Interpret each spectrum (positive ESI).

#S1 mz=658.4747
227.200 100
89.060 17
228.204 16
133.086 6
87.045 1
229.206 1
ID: [M+NH4]+ of C32H64O12; a weak lead is CCCCCCCCCCCC(=O)OCCOCCOCCOCCOCCOCCOCCOCCOCCOCCO or something close to it. Likely class: Fatty Acyls. It comes off at 16.8 min.
Fragment ions: 89.060 = C4H9O2+ | 227.200 = C14H27O2+
Structure candidates for C32H64O12 [M+NH4]+, most likely first: CCCCCCCCCCCC(=O)OCCOCCOCCOCCOCCOCCOCCOCCOCCOCCO, p=0.55 | something else, p=0.45

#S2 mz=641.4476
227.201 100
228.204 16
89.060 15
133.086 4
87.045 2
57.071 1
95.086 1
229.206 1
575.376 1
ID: [M+H]+ of C32H64O12; probably CCCCCCCCCCCC(=O)OCCOCCOCCOCCOCCOCCOCCOCCOCCOCCO or a near isomer. It comes off at 16.8 min.
Fragment ions: 89.060 = C4H9O2+ | 227.201 = C14H27O2+
Structure candidates for C32H64O12 [M+H]+, most likely first: CCCCCCCCCCCC(=O)OCCOCCOCCOCCOCCOCCOCCOCCOCCOCCO, p=0.78 | something else, p=0.22

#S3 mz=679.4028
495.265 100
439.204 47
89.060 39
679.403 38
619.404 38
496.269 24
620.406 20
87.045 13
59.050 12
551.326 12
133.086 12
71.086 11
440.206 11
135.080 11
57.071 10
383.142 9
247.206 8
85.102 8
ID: Ion formula C32H64KO12+; adduct and structure open. Another ion of the same compound would help confirm this. Much of the strong signal is not assigned to this ion. It comes off at 16.8 min.

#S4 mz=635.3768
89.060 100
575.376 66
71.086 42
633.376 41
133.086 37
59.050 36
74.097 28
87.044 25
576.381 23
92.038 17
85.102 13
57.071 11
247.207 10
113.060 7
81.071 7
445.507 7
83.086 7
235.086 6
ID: Fragments with one fitting formula: 113.060 C6H9O2+, 89.060 C4H9O2+, 87.044 C4H7O2+, 85.102 C6H13+, 83.086 C6H11+, 81.071 C6H9+, 74.097 C4H12N+, 71.086 C5H11+, 59.050 C3H7O+, 57.071 C4H9+. No formula scored well. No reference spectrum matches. It comes off at 16.8 min.

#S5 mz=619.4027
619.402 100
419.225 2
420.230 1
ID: [M+Na]+ of C30H60O11; a weak lead is CCCCCCCCCCCC(=O)OCCOCCOCCOCCOCCOCCOCCOCCOCCO or something close to it. Another ion of the same compound would help confirm this. It comes off at 16.8 min.
Fragment ions: 419.225 = C18H36NaO9+ | 619.402 = C30H60NaO11+ precursor

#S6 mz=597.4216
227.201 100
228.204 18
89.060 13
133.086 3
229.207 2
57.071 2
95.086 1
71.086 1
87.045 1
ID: [M+H]+ of C30H60O11; probably CCCCCCCCCCCC(=O)OCCOCCOCCOCCOCCOCCOCCOCCOCCO or a near isomer. Likely class: Fatty Acyls. It comes off at 16.8 min.
Fragment ions: 89.060 = C4H9O2+ | 227.201 = C14H27O2+
Structure candidates for C30H60O11 [M+H]+, most likely first: CCCCCCCCCCCC(=O)OCCOCCOCCOCCOCCOCCOCCOCCOCCO, p=0.70 | something else, p=0.30

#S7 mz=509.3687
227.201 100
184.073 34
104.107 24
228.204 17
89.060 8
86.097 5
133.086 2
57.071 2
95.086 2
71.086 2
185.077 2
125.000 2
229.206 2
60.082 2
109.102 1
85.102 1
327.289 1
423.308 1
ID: Fragments with one fitting formula: 104.107 C5H14NO+, 89.060 C4H9O2+, 86.097 C5H12N+. No formula scored well. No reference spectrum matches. It comes off at 16.9 min.

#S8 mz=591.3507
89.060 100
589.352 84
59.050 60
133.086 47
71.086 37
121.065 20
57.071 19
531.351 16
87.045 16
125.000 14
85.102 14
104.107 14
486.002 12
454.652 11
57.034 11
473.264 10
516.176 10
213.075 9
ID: [M+K]+ of C28H56O10; a weak lead is CCCCCCCCCCCC(=O)OCCOCCOCCOCCOCCOCCOCCOCCO or something close to it. Likely class: Fatty Acyls. Another ion of the same compound would help confirm this. It comes off at 16.9 min.
Fragment ions: 57.034 = C3H5O+ | 57.071 = C4H9+ | 59.050 = C3H7O+ | 71.086 = C5H11+ | 85.102 = C6H13+ | 87.045 = C4H7O2+ | 89.060 = C4H9O2+ | 121.065 = C8H9O+ | 125.000 = C4H6KO2+

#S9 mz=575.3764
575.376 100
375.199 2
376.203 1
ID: Likely formula C28H56O10 ([M+Na]+, ion C28H56NaO10+). Another ion of the same compound would help confirm this. It comes off at 16.9 min.
Fragment ions: 375.199 = C16H32NaO8+ | 575.376 = C28H56NaO10+ precursor

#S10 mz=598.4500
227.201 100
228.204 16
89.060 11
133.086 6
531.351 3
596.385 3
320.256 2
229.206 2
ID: Fragments with one fitting formula: 89.060 C4H9O2+. Tentative formulas, best first: C37H60NO5+ 0.09. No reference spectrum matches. It comes off at 16.9 min.

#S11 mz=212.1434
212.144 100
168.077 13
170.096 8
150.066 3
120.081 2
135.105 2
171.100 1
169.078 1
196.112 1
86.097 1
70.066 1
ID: Ion formula C15H18N+; adduct and structure open. It comes off at 16.9 min.

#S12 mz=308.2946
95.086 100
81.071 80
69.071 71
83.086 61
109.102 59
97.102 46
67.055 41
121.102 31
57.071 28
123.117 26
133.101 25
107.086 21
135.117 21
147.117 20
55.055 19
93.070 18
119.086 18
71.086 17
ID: Tentatively the lipid FA 20:2 amide (C20H37NO, [M+H]+). It comes off at 16.9 min.
Fragment ions: 55.055 = C4H7+ | 57.071 = C4H9+ | 67.055 = C5H7+ | 69.071 = C5H9+ | 71.086 = C5H11+ | 81.071 = C6H9+ | 83.086 = C6H11+ | 93.070 = C7H9+ | 95.086 = C7H11+ | 97.102 = C7H13+ | 107.086 = C8H11+ | 109.102 = C8H13+ | 119.086 = C9H11+ | 121.102 = C9H13+ | 123.117 = C9H15+ | 135.117 = C10H15+ | 147.117 = C11H15+

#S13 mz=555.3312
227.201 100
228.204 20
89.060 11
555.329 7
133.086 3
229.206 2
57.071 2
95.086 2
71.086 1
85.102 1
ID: Fragments with one fitting formula: 89.060 C4H9O2+. Tentative formulas, best first: C33H47O7+ 0.61. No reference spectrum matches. It comes off at 16.9 min.

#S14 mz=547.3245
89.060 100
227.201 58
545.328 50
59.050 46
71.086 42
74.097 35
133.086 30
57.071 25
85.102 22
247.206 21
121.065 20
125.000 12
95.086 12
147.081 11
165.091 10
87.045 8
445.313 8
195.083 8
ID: Likely formula C24H51O11P ([M+H]+, ion C24H52O11P+). This scan alone may not settle the call. It comes off at 17.0 min.
Fragment ions: 57.071 = C4H9+ | 59.050 = C3H7O+ | 71.086 = C5H11+ | 85.102 = C6H13+ | 87.045 = C4H7O2+ | 89.060 = C4H9O2+ | 95.086 = C7H11+ | 121.065 = C8H9O+ | 125.000 = C2H6O4P+ | 147.081 = C10H11O+ | 165.091 = C10H13O2+ | 227.201 = C14H27O2+ | 247.206 = C17H27O+
Structure candidates for C24H51O11P [M+H]+, most likely first: CCCCCCCCCCOCCOCCOCCOCCOCCOCCOCCOP(=O)(O)O (in silico), p=0.17 | something else, p=0.83

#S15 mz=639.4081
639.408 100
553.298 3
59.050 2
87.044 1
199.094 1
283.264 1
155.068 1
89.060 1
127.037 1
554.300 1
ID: [M+Na]+ of C33H60O10; a weak lead is Nonoxynol-9, CCCCCCCCCc1ccc(OCCOCCOCCOCCOCCOCCOCCOCCOCCO)cc1 or something close to it. Another ion of the same compound would help confirm this. It comes off at 17.0 min.
Fragment ions: 59.050 = C3H7O+ | 87.044 = C4H7O2+ | 89.060 = C4H9O2+ | 127.037 = C4H8NaO3+ | 155.068 = C6H12NaO3+ | 199.094 = C8H16NaO4+ | 283.264 = C18H35O2+ | 553.298 = C27H46NaO10+ (loss of C6H14) | 639.408 = C33H60NaO10+ precursor

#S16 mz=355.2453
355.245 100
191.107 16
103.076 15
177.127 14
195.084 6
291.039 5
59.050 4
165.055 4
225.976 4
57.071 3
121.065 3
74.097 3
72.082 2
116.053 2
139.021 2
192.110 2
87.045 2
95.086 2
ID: Fragments with one fitting formula: 103.076 C5H11O2+, 95.086 C7H11+, 87.045 C4H7O2+, 74.097 C4H12N+, 72.082 C4H10N+, 59.050 C3H7O+, 57.071 C4H9+. No formula scored well. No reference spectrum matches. It comes off at 17.1 min.

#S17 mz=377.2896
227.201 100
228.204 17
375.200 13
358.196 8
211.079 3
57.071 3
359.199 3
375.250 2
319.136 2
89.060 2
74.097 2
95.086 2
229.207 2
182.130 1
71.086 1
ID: Tentative formulas, best first: C20H41O6+ 0.37. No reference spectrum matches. It comes off at 17.1 min.

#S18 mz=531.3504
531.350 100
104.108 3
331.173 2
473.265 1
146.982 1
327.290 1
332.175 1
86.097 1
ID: Fragments with one fitting formula: 104.108 C5H14NO+, 86.097 C5H12N+. No formula scored well. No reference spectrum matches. It comes off at 17.1 min.

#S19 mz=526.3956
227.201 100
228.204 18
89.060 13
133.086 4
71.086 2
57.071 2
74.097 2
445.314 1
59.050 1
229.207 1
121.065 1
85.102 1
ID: [M+NH4]+ of C26H52O9; a weak lead is CCCCCCCCCCCC(=O)OCCOCCOCCOCCOCCOCCOCCO or something close to it. It comes off at 17.1 min.
Fragment ions: 89.060 = C4H9O2+ | 227.201 = C14H27O2+
Structure candidates for C26H52O9 [M+NH4]+, most likely first: CCCCCCCCCCCC(=O)OCCOCCOCCOCCOCCOCCOCCO, p=0.40 | something else, p=0.60

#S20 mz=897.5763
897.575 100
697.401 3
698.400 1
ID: [M+Na]+ of C43H86O17; a weak lead is CCCCCCCCCCCC(=O)OCCOCCOCCOCCOCCOCCOCCOCCOCCOCCOCCOCCOCCOCCOCCOC or something close to it. Another ion of the same compound would help confirm this. It comes off at 17.1 min.
Fragment ions: 697.401 = C31H62NaO15+ | 897.575 = C43H86NaO17+ precursor

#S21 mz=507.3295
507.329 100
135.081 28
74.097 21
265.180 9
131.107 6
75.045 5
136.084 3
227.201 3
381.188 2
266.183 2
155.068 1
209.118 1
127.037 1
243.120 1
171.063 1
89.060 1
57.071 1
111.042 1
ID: Ion formula probably C27H48NaO7+. Another ion of the same compound would help confirm this. It comes off at 17.1 min.
Fragment ions: 75.045 = C3H7O2+ | 127.037 = C4H8NaO3+ | 131.107 = C7H15O2+ | 135.081 = C9H11O+ | 155.068 = C6H12NaO3+ | 209.118 = C12H17O3+ | 227.201 = C14H27O2+ | 507.329 = C27H48NaO7+ precursor

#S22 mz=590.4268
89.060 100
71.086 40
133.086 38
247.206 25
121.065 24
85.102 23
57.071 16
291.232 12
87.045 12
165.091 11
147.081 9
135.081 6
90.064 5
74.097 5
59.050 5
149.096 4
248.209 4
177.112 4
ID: [M+NH4]+ of C31H56O9; a weak lead is CCCCCCCCCc1ccc(OCCOCCOCCOCCOCCOCCOCCOCCO)cc1 or something close to it. It comes off at 17.1 min.
Fragment ions: 57.071 = C4H9+ | 59.050 = C3H7O+ | 71.086 = C5H11+ | 85.102 = C6H13+ | 87.045 = C4H7O2+ | 121.065 = C8H9O+ | 135.081 = C9H11O+ | 147.081 = C10H11O+ | 149.096 = C10H13O+ | 165.091 = C10H13O2+ | 247.206 = C17H27O+ | 291.232 = C19H31O2+
Structure candidates for C31H56O9 [M+NH4]+, most likely first: CCCCCCCCCc1ccc(OCCOCCOCCOCCOCCOCCOCCOCCO)cc1, p=0.25 | CCCCCCC(C)(C)c1ccc(OCCOCCOCCOCCOCCOCCOCCOCCO)cc1, p=0.07 | CCC(C)CCC(CC)c1ccc(OCCOCCOCCOCCOCCOCCOCCOCCO)cc1, p=0.03 | something else, p=0.65

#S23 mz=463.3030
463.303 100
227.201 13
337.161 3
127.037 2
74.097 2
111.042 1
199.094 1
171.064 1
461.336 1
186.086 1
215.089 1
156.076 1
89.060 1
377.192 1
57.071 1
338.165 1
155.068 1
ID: Fragments with one fitting formula: 89.060 C4H9O2+, 74.097 C4H12N+. No formula scored well. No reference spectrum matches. It comes off at 17.1 min.

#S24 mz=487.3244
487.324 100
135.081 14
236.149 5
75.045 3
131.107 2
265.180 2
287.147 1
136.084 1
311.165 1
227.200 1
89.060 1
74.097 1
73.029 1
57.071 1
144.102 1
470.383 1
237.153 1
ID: Likely formula C24H48O8 ([M+Na]+, ion C24H48NaO8+). Another ion of the same compound would help confirm this. It comes off at 17.2 min.
Fragment ions: 57.071 = C4H9+ | 73.029 = C3H5O2+ | 75.045 = C3H7O2+ | 89.060 = C4H9O2+ | 131.107 = C7H15O2+ | 135.081 = C9H11O+ | 287.147 = C12H24NaO6+ | 487.324 = C24H48NaO8+ precursor

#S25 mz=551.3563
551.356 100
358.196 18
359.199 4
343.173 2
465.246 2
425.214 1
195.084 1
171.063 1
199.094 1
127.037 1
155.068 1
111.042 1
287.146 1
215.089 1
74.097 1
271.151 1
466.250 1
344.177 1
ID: Ion formula probably C29H52NaO8+. It comes off at 17.2 min.
Fragment ions: 111.042 = C4H8NaO2+ | 127.037 = C4H8NaO3+ | 155.068 = C6H12NaO3+ | 171.063 = C6H12NaO4+ | 199.094 = C8H16NaO4+ | 215.089 = C8H16NaO5+ | 287.146 = C12H24NaO6+ | 343.173 = C15H28NaO7+ | 465.246 = C23H38NaO8+ (loss of C6H14) | 551.356 = C29H52NaO8+ precursor

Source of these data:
Source: Theonella swinhoei
Instrument: Q Exactive
Study design: Extracts of whole Theonella swinhoei (yellow chemotype) sponge were compared with two Entotheonella-enriched cell fractions obtained by differential centrifugation. The aim is to link the sponge's polyketides and modified peptides to the Entotheonella symbiont.
This injection: strain: yellow chemotype
Data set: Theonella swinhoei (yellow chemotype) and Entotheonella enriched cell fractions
